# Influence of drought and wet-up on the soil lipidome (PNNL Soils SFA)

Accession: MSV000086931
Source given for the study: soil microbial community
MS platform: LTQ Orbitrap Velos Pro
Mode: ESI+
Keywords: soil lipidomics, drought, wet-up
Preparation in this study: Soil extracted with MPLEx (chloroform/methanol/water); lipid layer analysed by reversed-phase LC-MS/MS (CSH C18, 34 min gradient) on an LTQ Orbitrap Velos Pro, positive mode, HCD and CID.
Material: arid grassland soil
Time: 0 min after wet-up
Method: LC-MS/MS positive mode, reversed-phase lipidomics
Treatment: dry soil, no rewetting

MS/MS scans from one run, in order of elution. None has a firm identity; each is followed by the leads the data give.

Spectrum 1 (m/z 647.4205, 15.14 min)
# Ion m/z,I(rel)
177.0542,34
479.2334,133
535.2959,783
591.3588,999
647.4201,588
Mass differences fit C4H8 to 591.3588. Ranked ion formulas (unconfirmed): C30H63O14+ (95% of fragment height). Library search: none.

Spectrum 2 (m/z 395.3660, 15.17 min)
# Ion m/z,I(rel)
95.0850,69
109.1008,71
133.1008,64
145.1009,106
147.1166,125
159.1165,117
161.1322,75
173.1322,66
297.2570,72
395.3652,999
Tentative composition C29H47+. Likely class: Steroids and steroid derivatives.
Chance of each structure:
- Ikshusterol, CCC(CCC(C)C1CCC2C3C(O)C=C4CC(O)CCC4(C)C3CCC12C)C(C)C as [M+H-2H2O]+ 0.19
- Stigmast-4-ene-3,6-diol, CCC(CCC(C)C1CCC2C3CC(O)C4=CC(O)CCC4(C)C3CCC12C)C(C)C as [M+H-2H2O]+ 0.04
- CCC(CCC(C)C1CCC2C3C=CC4=CC=CCC4(C)C3CCC12C)C(C)C as [M+H]+ 0.04
- something else 0.73
Fragment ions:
- 95.0850 C7H11+
- 109.1008 C8H13+
- 133.1008 C10H13+
- 145.1009 C11H13+
- 147.1166 C11H15+
- 159.1165 C12H15+
- 161.1322 C12H17+
- 173.1322 C13H17+
- 297.2570 C22H33+ (C7H14 lost)
- 395.3652 C29H47+ precursor

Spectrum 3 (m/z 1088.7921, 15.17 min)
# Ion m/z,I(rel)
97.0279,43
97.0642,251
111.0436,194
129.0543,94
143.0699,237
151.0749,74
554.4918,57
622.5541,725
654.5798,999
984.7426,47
Low-mass fragments fit 143.0699 C7H11O3+, 129.0543 C6H9O3+, 111.0436 C6H7O2+. No formula scored well. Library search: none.

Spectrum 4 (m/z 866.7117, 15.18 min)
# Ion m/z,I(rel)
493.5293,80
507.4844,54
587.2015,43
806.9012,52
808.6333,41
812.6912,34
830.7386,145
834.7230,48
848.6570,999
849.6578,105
Tentative composition C55H94NO6+. What was isolated is the M+2 isotope of that ion.

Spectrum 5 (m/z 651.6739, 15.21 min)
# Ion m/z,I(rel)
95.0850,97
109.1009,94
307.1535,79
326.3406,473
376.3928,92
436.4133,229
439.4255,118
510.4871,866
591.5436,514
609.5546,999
Low-mass fragments fit 109.1009 C8H13+, 95.0850 C7H11+. No formula scored well. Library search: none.

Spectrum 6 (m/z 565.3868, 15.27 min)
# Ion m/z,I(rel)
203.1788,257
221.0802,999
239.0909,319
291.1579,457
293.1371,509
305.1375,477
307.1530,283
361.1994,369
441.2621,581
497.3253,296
Ion C36H53O5+, likely [M+H]+ of C36H52O5; structure open.
Chance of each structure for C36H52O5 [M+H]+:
- CCC(C)C(=O)C12C(=O)C3=C(OC(C)(C)C4OC34)C(CC=C(C)C)(CC(CC=C(C)C)C1(C)CCC=C(C)C)C2=O (in silico) 0.14
- something else 0.86
Fragment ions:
- 203.1788 C15H23+
- 221.0802 C12H13O4+
- 239.0909 C12H15O5+
- 291.1579 C17H23O4+
- 293.1371 C16H21O5+
- 305.1375 C17H21O5+
- 307.1530 C17H23O5+
- 361.1994 C21H29O5+
- 441.2621 C27H37O5+ (C9H16 lost)
- 497.3253 C31H45O5+ (C5H8 lost)

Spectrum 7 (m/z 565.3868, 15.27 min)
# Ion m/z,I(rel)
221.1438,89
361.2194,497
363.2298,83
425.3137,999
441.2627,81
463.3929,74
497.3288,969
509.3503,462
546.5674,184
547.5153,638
Tentative composition C36H53O5+. This scan alone may not settle the call. Some main peaks are unassigned, so the spectrum may be mixed.

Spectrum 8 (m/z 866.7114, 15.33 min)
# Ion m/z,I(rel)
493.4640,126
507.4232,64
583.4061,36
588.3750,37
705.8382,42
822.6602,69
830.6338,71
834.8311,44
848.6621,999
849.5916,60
Tentative composition C55H94NO6+. What was isolated is the M+2 isotope of that ion.

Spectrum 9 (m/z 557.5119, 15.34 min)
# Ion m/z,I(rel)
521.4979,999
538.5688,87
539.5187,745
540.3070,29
Tentative composition C34H69O5+.

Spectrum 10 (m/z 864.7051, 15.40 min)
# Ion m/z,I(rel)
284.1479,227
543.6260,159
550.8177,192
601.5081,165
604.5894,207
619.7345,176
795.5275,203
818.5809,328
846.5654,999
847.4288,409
Tentative composition C55H94NO6+. Some main peaks are unassigned, so the spectrum may be mixed.

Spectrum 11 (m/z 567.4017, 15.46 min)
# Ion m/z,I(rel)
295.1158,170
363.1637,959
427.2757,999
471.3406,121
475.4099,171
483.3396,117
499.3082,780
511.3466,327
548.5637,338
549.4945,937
The ion is C36H55O5+. This scan alone may not settle the call. Some main peaks are unassigned, so the spectrum may be mixed.

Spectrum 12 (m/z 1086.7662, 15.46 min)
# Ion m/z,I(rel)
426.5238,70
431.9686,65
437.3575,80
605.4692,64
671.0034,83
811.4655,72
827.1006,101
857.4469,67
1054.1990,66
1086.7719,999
Tentative composition C70H104NO8+. Another ion of the same compound would help confirm this.

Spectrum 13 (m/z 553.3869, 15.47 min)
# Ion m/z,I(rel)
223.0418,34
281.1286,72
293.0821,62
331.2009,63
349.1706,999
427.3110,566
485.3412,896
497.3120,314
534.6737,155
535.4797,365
Tentative composition C35H53O5+. This scan alone may not settle the call. Some main peaks are unassigned, so the spectrum may be mixed.

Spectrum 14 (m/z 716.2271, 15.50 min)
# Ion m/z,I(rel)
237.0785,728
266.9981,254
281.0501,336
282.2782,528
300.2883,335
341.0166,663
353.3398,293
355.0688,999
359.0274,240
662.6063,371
No formula scored well. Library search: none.

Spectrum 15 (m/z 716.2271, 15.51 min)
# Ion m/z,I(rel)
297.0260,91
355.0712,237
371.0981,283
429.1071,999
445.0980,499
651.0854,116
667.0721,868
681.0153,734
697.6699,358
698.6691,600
Likely siloxane background ion. This scan alone may not settle the call.

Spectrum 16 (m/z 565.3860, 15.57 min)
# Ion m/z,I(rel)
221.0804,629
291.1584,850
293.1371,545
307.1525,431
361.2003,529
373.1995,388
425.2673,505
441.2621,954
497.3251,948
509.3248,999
Ion C36H53O5+, likely [M+H]+ of C36H52O5; structure open. Likely class: Prenol lipids.
Chance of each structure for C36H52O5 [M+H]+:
- CCC(C)C(=O)C12C(=O)C3=C(OC(C)(C)C4OC34)C(CC=C(C)C)(CC(CC=C(C)C)C1(C)CCC=C(C)C)C2=O (in silico) 0.11
- C=C(C)C=CCC1(C)C(CC=C(C)C)CC2(CC=C(C)C)C(=O)C3=C(OC(C(C)(C)O)C3)C1(C(=O)C(C)CC)C2=O (in silico) 0.03
- something else 0.86
Fragment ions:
- 221.0804 C12H13O4+
- 291.1584 C17H23O4+
- 293.1371 C16H21O5+
- 307.1525 C17H23O5+
- 361.2003 C21H29O5+
- 373.1995 C22H29O5+ (C14H24 lost)
- 425.2673 C27H37O4+ (C9H16O lost)
- 441.2621 C27H37O5+ (C9H16 lost)
- 497.3251 C31H45O5+ (C5H8 lost)
- 509.3248 C32H45O5+ (C4H8 lost)

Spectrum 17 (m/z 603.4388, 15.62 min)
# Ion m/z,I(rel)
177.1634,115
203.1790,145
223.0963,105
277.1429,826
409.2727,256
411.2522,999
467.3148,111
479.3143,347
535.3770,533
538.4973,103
Tentative composition C40H59O4+.
Fragment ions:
- 177.1634 C13H21+
- 203.1790 C15H23+
- 223.0963 C12H15O4+
- 277.1429 C16H21O4+
- 409.2727 C27H37O3+ (C13H22O lost)
- 411.2522 C26H35O4+ (C14H24 lost)
- 467.3148 C30H43O4+ (C10H16 lost)
- 479.3143 C31H43O4+ (C9H16 lost)
- 535.3770 C35H51O4+ (C5H8 lost)

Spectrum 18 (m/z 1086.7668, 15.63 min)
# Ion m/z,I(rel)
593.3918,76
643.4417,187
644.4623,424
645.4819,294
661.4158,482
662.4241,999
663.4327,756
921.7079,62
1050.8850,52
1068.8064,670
Tentative composition C70H104NO8+. Another ion of the same compound would help confirm this.

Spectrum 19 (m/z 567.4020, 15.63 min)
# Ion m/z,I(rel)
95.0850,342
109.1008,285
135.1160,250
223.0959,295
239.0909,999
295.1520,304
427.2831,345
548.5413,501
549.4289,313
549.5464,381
Ion C36H55O5+, likely [M+H]+ of C36H54O5; structure open.
Fragment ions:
- 95.0850 C7H11+
- 109.1008 C8H13+
- 135.1160 C10H15+
- 223.0959 C12H15O4+
- 239.0909 C12H15O5+
- 295.1520 C16H23O5+
- 427.2831 C27H39O4+ (C9H16O lost)

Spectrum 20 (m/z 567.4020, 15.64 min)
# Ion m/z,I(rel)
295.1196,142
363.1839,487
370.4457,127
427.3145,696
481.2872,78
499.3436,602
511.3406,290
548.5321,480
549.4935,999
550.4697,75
The ion is C36H55O5+. This scan alone may not settle the call. Some main peaks are unassigned, so the spectrum may be mixed.

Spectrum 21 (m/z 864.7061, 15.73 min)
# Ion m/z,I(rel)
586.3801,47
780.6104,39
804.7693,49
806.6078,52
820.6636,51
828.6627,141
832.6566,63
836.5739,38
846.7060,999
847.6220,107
Tentative composition C55H94NO6+.

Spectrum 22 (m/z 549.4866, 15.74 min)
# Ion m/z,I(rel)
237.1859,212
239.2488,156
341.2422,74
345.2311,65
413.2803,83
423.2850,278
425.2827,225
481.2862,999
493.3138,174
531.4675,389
Tentative composition C35H65O4+. This scan alone may not settle the call. Some main peaks are unassigned, so the spectrum may be mixed.

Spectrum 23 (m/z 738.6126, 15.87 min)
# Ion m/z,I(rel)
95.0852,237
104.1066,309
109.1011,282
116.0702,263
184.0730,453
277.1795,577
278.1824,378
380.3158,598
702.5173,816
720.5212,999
Low-mass fragments fit 116.0702 C5H10NO2+, 109.1011 C8H13+, 104.1066 C5H14NO+, 95.0852 C7H11+. No formula scored well. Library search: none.

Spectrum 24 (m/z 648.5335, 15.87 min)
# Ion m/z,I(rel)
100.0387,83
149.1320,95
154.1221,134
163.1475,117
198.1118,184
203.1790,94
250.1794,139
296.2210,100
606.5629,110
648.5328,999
Ranked ion formulas (unconfirmed): C43H70NO3+ (94% of fragment height). Assuming C43H70NO3+: assigned ions: 296.2210 C17H30NO3+, 250.1794 C15H24NO2+, 203.1790 C15H23+, 198.1118 C10H16NO3+, 163.1475 C12H19+, 154.1221 C9H16NO+, 149.1320 C11H17+, 100.0387 C4H6NO2+. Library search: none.

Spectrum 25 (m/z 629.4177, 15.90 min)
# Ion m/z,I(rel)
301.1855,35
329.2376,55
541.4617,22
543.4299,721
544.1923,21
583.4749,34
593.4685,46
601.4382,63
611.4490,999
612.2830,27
The ion is C41H57O5+. This scan alone may not settle the call. Some main peaks are unassigned, so the spectrum may be mixed.

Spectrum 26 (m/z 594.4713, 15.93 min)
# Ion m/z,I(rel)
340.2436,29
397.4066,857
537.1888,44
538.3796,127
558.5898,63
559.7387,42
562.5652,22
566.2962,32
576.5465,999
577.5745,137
Tentative composition C35H64NO6+. This scan alone may not settle the call.

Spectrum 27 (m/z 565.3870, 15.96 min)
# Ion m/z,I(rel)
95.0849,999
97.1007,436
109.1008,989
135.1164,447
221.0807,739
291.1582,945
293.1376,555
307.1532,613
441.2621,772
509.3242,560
Ion C36H53O5+, likely [M+H]+ of C36H52O5; structure open. Likely class: Prenol lipids.
Chance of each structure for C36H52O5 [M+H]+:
- CCC(C)C(=O)C12C(=O)C3=C(OC(C)(C)C4OC34)C(CC=C(C)C)(CC(CC=C(C)C)C1(C)CCC=C(C)C)C2=O (in silico) 0.11
- C=C(C)C=CCC1(C)C(CC=C(C)C)CC2(CC=C(C)C)C(=O)C3=C(OC(C(C)(C)O)C3)C1(C(=O)C(C)CC)C2=O (in silico) 0.03
- something else 0.86
Fragment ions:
- 95.0849 C7H11+
- 97.1007 C7H13+
- 109.1008 C8H13+
- 135.1164 C10H15+
- 221.0807 C12H13O4+
- 291.1582 C17H23O4+
- 293.1376 C16H21O5+
- 307.1532 C17H23O5+
- 441.2621 C27H37O5+ (C9H16 lost)
- 509.3242 C32H45O5+ (C4H8 lost)

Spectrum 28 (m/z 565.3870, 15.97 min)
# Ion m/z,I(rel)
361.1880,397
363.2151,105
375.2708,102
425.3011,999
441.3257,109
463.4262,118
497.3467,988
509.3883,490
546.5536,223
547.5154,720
Tentative composition C36H53O5+. This scan alone may not settle the call. Some main peaks are unassigned, so the spectrum may be mixed.

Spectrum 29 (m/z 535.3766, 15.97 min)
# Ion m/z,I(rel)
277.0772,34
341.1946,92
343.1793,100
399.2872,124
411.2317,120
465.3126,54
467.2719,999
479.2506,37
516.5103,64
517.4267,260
Tentative composition C35H51O4+. This scan alone may not settle the call. Some main peaks are unassigned, so the spectrum may be mixed.

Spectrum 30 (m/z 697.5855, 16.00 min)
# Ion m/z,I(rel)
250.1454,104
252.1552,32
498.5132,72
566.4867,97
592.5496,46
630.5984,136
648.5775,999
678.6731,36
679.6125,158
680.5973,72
Likely inorganic or metal-containing ion. This scan alone may not settle the call.

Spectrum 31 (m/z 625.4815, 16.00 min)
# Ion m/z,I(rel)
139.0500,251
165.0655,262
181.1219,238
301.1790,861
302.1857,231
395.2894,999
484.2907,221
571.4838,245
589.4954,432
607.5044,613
Low-mass fragments fit 139.0500 C6H7N2O2+. No formula scored well. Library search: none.

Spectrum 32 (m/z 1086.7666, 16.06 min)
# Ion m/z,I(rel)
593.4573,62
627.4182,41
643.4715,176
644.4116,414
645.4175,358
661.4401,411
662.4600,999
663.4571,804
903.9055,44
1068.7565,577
Tentative composition C70H104NO8+. Another ion of the same compound would help confirm this.
Fragment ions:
- 627.4182 C45H55O2+
- 643.4715 C43H63O4+
- 644.4116 C37H58NO8+
- 645.4175 C44H55NO3+•
- 662.4600 C38H64NO8+
- 1068.7565 C70H102NO7+ (H2O lost)

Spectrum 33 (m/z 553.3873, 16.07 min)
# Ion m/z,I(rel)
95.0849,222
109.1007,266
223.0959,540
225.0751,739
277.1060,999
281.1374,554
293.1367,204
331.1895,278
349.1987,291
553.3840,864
Ion C35H53O5+, likely [M+H]+ of C35H52O5; structure open. Likely class: Prenol lipids.
Fragment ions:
- 95.0849 C7H11+
- 109.1007 C8H13+
- 223.0959 C12H15O4+
- 225.0751 C11H13O5+
- 277.1060 C15H17O5+
- 281.1374 C15H21O5+
- 293.1367 C16H21O5+
- 331.1895 C20H27O4+
- 349.1987 C20H29O5+
- 553.3840 C35H53O5+ precursor

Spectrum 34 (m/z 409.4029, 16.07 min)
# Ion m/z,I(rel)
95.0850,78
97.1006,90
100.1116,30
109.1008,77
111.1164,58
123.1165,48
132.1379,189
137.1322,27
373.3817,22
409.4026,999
Ion C27H53O2+, likely [M+H]+ of C27H52O2; structure open.
Fragment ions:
- 95.0850 C7H11+
- 97.1006 C7H13+
- 109.1008 C8H13+
- 111.1164 C8H15+
- 123.1165 C9H15+
- 137.1322 C10H17+
- 373.3817 C27H49+ (2 H2O lost)
- 409.4026 C27H53O2+ precursor
